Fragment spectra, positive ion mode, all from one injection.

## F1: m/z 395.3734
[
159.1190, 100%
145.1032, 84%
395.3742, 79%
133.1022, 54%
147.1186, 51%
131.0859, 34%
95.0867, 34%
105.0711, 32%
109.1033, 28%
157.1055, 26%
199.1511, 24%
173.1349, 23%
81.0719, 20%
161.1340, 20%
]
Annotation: Small ions: 109.1033 C8H13+, 95.0867 C7H11+, 81.0719 C6H9+. No confident formula. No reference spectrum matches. Retention time: 9.2 min.

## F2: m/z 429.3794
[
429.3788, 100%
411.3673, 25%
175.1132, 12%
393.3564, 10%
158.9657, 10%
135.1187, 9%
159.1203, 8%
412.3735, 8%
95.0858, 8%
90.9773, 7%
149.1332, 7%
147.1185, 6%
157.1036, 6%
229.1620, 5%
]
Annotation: Neutral losses: H2O to 411.3673, 2 H2O to 393.3564. Small ions: 135.1187 C10H15+. Tentative formulas, best first: C23H49N4O3+, score 0.09. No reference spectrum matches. Retention time: 9.4 min.

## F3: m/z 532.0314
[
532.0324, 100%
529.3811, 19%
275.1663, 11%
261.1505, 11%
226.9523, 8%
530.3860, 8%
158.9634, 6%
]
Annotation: Reads as inorganic or metal-containing ion. This scan alone may not settle the call. Retention time: 9.6 min.

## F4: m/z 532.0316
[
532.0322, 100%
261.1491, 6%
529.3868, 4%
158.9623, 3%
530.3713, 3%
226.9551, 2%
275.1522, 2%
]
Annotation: Reads as inorganic or metal-containing ion. This scan alone may not settle the call. Retention time: 9.6 min.

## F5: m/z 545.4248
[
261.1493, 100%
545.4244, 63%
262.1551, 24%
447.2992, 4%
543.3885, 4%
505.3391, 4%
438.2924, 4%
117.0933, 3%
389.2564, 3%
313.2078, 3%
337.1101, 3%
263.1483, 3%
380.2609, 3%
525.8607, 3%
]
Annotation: Ion C32H58NaO5+, likely [M+Na]+ of C32H58O5; structure open. Retention time: 9.9 min.
Ranked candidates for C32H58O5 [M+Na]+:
- 4% CCCCCCCCCCCCCCCCCC(=O)OC1CCC(C)C23OC(C)C(CC(O)C12C)C3O (in silico)
- 3% CCCCCCCCCCCCCCCCCC(=O)OC1CCC(O)C2CC(=O)OC(C)CCCCC12 (in silico)
- 3% CCCCCCCCCCCCCCCCCOC1OC2OC3(C)CCC4C(C)CCC(C1C)C24OO3 (in silico)
- 90% none of these

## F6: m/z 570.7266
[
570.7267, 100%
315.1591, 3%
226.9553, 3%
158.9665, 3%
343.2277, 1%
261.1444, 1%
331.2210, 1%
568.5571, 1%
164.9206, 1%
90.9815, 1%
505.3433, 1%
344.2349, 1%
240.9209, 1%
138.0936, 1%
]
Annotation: Reads as inorganic or metal-containing ion. This scan alone may not settle the call. Retention time: 10.0 min.

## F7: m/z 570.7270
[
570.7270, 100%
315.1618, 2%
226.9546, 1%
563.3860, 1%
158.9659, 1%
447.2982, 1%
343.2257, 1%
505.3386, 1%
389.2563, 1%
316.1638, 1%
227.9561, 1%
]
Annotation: Reads as inorganic or metal-containing ion. This scan alone may not settle the call. Retention time: 10.0 min.

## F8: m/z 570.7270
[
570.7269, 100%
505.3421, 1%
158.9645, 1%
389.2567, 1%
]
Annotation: Reads as inorganic or metal-containing ion. This scan alone may not settle the call. Retention time: 10.1 min.

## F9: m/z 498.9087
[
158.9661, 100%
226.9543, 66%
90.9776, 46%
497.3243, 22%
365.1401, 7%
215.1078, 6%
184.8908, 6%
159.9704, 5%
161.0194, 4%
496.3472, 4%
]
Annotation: Reads as salt cluster ion (C7H3O10F6Na6+). Retention time: 10.1 min.

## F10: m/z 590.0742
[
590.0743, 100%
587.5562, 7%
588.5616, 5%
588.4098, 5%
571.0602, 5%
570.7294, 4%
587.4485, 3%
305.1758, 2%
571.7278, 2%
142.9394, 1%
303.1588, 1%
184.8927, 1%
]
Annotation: Reads as inorganic or metal-containing ion. Retention time: 10.1 min.

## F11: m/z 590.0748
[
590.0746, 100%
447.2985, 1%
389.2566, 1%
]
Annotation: Reads as inorganic or metal-containing ion. This scan alone may not settle the call. Retention time: 10.3 min.

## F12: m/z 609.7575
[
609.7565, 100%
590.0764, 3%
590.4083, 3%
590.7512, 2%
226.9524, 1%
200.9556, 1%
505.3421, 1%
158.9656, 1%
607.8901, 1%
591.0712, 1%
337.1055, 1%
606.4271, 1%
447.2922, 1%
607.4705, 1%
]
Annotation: Reads as inorganic or metal-containing ion. This scan alone may not settle the call. Retention time: 10.4 min.

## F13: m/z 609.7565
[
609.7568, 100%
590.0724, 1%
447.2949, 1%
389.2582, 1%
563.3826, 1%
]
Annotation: Reads as inorganic or metal-containing ion. This scan alone may not settle the call. Retention time: 10.4 min.

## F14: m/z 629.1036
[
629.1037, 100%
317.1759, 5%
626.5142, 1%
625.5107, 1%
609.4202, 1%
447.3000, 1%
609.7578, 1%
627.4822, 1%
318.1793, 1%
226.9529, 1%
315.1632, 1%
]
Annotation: Reads as inorganic or metal-containing ion. This scan alone may not settle the call. Retention time: 10.7 min.

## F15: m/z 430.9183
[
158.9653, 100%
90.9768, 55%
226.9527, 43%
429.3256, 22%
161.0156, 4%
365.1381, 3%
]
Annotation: Reads as salt cluster ion (C6H6O12Na7+). Retention time: 10.7 min.

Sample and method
Sample origin: Homo sapiens
Mass spectrometer: impact
Material: feces
Clinical group: healthy
Extract: methanol-water (1:1)
Method: C18 reverse phase, positive ESI, Bruker Maxis Impact
Study: SEED Grants - - Fecal
